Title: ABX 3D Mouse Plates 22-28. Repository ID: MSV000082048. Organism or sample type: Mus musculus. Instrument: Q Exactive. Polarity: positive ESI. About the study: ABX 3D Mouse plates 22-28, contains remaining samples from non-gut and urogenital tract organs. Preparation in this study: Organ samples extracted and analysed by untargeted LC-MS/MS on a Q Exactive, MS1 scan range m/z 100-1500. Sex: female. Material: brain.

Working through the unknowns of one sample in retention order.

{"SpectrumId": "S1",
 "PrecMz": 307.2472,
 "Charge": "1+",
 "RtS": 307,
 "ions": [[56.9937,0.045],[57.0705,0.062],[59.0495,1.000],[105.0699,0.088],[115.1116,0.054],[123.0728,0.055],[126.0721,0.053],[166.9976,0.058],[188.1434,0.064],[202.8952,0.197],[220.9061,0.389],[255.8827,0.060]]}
By mass alone: 115.1116 C7H15O+, 105.0699 C8H9+, 59.0495 C3H7O+, 57.0705 C4H9+.

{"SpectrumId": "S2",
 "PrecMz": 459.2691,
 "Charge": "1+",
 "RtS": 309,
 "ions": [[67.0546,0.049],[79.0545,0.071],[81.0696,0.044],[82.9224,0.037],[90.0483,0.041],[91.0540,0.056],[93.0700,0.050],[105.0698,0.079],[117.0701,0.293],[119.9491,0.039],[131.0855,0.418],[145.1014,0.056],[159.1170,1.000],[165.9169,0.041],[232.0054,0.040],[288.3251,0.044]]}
Candidate ion formulas, none certain: C22H39N2O8+, score 0.46. By mass alone: 159.1170 C12H15+, 145.1014 C11H13+, 131.0855 C10H11+, 117.0701 C9H9+, 105.0698 C8H9+, 91.0540 C7H7+, 79.0545 C6H7+.

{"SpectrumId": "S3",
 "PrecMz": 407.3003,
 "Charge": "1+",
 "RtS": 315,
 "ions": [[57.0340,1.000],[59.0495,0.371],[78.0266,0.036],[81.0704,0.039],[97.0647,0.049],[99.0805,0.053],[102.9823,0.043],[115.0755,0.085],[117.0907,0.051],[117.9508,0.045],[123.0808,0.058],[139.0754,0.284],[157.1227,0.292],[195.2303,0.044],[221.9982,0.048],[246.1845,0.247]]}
Tentatively C=CCOCC(C)OCC(C)OCC(C)OCC(C)OCC(C)OCC(C)O (C21H42O7, [M+H]+). (p = 0.55).
Ranked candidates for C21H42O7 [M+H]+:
- C=CCOCC(C)OCC(C)OCC(C)OCC(C)OCC(C)OCC(C)O (0.55)
- not listed (0.45)
Peak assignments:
- 57.0340 C3H5O+
- 59.0495 C3H7O+
- 97.0647 C6H9O+
- 99.0805 C6H11O+
- 115.0755 C6H11O2+
- 117.0907 C6H13O2+
- 123.0808 C8H11O+
- 139.0754 C8H11O2+
- 157.1227 C9H17O2+

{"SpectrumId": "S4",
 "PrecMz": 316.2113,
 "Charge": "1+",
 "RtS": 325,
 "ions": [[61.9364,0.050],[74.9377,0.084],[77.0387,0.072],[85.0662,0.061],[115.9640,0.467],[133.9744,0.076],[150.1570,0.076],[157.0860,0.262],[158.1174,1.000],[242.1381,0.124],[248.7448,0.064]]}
Best ion formula, uncertain: C16H30NO5+. (p = 0.88).
Peak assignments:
- 77.0387 C6H5+
- 157.0860 C8H13O3+
- 158.1174 C8H16NO2+
- 242.1381 C12H20NO4+ (C4H10O lost)

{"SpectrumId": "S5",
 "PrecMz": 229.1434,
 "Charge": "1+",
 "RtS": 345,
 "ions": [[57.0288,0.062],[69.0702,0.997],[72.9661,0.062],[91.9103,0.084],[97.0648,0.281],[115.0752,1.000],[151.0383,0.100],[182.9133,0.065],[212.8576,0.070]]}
Best ion formula, uncertain: C12H21O4+. (p = 0.86).
Peak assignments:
- 69.0702 C5H9+
- 97.0648 C6H9O+
- 115.0752 C6H11O2+

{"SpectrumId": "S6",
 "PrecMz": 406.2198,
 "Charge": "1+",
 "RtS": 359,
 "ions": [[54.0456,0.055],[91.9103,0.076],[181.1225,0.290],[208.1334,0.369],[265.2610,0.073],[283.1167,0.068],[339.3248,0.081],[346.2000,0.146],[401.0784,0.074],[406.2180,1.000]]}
Candidate ion formulas, none certain: C20H33NNaO6+, score 0.16. Precursor loses C2H4O2 to 346.2000.

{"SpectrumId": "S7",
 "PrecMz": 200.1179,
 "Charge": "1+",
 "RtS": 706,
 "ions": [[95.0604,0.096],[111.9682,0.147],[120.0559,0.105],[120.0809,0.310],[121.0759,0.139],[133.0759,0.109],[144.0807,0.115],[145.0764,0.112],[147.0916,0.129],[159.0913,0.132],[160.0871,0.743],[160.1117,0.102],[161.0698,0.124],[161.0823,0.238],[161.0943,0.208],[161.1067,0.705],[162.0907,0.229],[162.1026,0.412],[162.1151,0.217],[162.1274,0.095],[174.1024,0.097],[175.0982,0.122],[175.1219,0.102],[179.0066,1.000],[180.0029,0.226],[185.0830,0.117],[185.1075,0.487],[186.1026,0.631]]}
By mass alone: 174.1024 C10H12N3+, 162.1026 C9H12N3+, 160.0871 C9H10N3+, 159.0913 C10H11N2+, 147.0916 C9H11N2+, 145.0764 C9H9N2+, 144.0807 C10H10N+, 133.0759 C8H9N2+, 121.0759 C7H9N2+, 120.0809 C8H10N+, 120.0559 C6H6N3+, 95.0604 C5H7N2+. Possible markers: 120.0809 (phenylalanine immonium).

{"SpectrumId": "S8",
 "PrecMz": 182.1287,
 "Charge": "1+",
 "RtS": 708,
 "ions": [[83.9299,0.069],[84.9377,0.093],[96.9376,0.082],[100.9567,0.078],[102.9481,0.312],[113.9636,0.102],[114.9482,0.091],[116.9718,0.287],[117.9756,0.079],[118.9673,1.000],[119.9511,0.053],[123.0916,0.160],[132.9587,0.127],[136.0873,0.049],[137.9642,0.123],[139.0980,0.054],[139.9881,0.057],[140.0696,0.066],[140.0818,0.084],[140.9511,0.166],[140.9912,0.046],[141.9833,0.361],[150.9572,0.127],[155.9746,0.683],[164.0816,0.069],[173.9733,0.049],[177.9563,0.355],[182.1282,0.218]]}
Best ion formula, uncertain: C9H16N3O+. Another ion of the same compound would help confirm this. Some main peaks are unassigned, so the spectrum may be mixed.
